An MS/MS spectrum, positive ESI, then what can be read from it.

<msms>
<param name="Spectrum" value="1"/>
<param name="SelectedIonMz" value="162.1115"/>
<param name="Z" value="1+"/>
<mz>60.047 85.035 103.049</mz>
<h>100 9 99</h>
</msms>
Tentative composition C7H16NO3+. A better scan would help confirm this. Much of the strong signal is not assigned to this ion. Retention 2.1 min.

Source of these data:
Organism or sample type: Homo sapiens
MS platform: LTQ Orbitrap Velos (Thermo Scientific)
Material: maternal plasma
Data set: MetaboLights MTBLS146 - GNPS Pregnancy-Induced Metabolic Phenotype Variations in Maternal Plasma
Keywords: Homo sapiens
